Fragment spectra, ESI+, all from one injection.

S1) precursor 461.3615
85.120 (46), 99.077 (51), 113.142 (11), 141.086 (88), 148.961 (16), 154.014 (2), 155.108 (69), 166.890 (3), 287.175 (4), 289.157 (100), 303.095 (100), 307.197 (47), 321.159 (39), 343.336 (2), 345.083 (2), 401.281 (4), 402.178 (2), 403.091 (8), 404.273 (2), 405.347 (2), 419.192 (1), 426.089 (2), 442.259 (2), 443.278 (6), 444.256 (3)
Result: Best ion formula, uncertain: C29H49O4+. Another ion of the same compound would help confirm this. Some main peaks are unassigned, so the spectrum may be mixed. RT 29.3 min.

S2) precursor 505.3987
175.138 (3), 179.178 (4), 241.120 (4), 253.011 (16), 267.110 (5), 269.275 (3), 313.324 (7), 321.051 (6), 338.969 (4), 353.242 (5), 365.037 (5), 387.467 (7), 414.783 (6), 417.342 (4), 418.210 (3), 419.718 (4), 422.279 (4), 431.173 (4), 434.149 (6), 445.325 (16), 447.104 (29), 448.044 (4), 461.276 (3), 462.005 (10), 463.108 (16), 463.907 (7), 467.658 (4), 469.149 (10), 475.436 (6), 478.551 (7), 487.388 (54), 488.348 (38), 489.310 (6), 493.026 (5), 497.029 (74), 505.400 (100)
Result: Best ion formula, uncertain: C30H53N2O4+. This scan alone may not settle the call. RT 29.1 min.

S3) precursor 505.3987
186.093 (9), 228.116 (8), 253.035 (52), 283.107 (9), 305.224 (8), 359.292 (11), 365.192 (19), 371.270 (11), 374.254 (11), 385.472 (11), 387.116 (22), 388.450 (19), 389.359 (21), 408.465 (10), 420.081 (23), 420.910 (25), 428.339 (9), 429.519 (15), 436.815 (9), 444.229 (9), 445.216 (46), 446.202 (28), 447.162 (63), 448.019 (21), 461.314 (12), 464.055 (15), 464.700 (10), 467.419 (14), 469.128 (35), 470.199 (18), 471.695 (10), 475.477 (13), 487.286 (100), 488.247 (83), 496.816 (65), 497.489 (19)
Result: Best ion formula, uncertain: C30H53N2O4+. This scan alone may not settle the call. Some main peaks are unassigned, so the spectrum may be mixed. RT 30.5 min.

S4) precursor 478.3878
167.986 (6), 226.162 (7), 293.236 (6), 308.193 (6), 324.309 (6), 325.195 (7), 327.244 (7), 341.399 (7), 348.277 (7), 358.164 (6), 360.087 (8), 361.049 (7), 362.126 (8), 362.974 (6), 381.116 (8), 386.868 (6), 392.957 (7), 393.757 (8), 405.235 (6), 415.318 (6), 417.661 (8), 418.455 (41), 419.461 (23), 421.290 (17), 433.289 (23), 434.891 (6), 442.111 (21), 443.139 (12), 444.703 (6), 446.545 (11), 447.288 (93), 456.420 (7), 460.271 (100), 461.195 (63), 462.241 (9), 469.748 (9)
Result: Best ion formula, uncertain: C29H52NO4+. Some main peaks are unassigned, so the spectrum may be mixed. RT 30.5 min.

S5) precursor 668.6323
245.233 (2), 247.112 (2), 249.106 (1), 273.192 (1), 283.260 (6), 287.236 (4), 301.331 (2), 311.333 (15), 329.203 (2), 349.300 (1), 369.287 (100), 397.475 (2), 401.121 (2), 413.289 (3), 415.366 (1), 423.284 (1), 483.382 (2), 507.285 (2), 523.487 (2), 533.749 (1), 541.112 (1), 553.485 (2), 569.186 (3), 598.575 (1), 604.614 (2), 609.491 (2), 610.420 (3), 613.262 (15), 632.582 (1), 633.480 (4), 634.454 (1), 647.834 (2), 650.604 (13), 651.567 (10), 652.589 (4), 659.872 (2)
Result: Composition C45H82NO2+; not identified further. This scan alone may not settle the call. Some main peaks are unassigned, so the spectrum may be mixed. RT 29.0 min.

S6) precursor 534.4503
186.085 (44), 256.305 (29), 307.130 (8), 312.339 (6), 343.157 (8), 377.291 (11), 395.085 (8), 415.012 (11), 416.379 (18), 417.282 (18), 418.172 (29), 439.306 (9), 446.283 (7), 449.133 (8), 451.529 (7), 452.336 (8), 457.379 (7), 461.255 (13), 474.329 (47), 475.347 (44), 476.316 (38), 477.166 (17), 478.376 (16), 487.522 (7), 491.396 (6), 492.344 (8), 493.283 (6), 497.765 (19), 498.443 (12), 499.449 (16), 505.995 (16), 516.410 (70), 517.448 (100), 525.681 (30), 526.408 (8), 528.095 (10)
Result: Best ion formula, uncertain: C33H60NO4+. RT 30.9 min.

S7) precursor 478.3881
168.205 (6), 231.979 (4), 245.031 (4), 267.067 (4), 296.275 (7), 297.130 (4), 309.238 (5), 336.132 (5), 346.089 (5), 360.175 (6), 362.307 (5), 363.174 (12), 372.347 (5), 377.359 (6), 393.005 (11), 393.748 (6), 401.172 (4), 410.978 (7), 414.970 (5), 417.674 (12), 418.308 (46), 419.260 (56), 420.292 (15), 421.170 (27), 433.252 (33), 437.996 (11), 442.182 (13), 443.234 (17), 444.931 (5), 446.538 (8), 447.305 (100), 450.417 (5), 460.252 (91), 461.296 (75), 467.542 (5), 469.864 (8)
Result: Best ion formula, uncertain: C29H52NO4+. Some main peaks are unassigned, so the spectrum may be mixed. RT 31.0 min.

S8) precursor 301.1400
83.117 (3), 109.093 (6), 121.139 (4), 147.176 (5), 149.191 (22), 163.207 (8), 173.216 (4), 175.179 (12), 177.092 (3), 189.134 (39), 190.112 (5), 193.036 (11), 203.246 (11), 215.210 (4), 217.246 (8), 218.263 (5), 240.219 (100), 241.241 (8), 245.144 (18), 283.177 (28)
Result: Composition C16H22NaO4+; not identified further. Another ion of the same compound would help confirm this. RT 29.0 min.

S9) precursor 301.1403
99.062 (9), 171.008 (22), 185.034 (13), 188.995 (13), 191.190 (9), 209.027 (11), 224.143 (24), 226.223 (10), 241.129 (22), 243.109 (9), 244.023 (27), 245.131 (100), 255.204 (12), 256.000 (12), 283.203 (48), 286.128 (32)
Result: Composition C16H22NaO4+; not identified further. Another ion of the same compound would help confirm this. RT 29.3 min.

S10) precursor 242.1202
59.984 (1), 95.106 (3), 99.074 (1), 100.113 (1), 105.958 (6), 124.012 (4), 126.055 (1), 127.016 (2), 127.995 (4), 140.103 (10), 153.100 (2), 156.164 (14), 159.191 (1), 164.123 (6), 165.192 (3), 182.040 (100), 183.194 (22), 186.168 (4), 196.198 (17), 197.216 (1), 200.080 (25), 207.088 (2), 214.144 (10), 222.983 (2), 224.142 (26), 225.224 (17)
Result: Best ion formula, uncertain: C12H20NO2S+. RT 30.0 min.

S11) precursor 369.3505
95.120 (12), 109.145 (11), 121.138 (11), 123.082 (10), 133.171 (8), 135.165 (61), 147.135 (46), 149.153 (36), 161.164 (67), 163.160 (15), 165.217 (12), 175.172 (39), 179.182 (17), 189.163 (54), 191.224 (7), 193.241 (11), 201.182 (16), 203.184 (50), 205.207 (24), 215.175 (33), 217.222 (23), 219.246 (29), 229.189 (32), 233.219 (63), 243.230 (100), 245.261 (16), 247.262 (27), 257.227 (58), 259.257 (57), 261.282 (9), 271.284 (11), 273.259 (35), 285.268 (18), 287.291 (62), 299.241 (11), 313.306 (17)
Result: Best ion formula, uncertain: C27H45+. This scan alone may not settle the call. Some main peaks are unassigned, so the spectrum may be mixed. RT 29.1 min.

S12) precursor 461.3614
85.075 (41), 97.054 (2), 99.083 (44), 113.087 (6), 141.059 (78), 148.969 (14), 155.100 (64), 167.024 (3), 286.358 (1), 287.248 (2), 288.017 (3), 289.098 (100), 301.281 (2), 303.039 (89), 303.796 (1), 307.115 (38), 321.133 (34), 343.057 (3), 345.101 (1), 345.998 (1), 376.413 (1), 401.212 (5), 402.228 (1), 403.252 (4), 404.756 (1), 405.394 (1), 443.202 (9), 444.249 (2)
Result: Best ion formula, uncertain: C29H49O4+. Another ion of the same compound would help confirm this. Some main peaks are unassigned, so the spectrum may be mixed. RT 30.7 min.

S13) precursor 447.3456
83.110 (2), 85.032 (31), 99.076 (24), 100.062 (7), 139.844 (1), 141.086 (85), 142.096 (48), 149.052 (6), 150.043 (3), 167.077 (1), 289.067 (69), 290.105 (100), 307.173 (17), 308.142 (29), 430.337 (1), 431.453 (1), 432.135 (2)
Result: Best ion formula, uncertain: C28H47O4+. Some main peaks are unassigned, so the spectrum may be mixed. RT 29.6 min.

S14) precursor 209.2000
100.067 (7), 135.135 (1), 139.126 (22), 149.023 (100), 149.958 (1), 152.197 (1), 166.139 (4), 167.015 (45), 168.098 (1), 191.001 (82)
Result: Likely siloxane background ion. This scan alone may not settle the call. RT 29.4 min.

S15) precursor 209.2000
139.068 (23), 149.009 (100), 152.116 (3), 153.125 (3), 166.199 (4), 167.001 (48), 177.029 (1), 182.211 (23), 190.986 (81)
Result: Likely siloxane background ion. This scan alone may not settle the call. RT 30.7 min.

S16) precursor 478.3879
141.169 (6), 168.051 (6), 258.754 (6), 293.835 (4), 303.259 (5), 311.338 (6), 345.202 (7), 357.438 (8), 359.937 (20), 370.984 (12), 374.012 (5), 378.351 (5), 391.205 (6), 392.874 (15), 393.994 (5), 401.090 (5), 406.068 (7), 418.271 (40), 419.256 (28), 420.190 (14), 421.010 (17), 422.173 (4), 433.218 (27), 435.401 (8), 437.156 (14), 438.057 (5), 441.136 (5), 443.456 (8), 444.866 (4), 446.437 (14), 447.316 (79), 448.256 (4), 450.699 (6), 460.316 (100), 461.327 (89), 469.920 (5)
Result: Best ion formula, uncertain: C29H52NO4+. Some main peaks are unassigned, so the spectrum may be mixed. RT 29.3 min.

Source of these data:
Instrument: LTQ Velos ETD
Sample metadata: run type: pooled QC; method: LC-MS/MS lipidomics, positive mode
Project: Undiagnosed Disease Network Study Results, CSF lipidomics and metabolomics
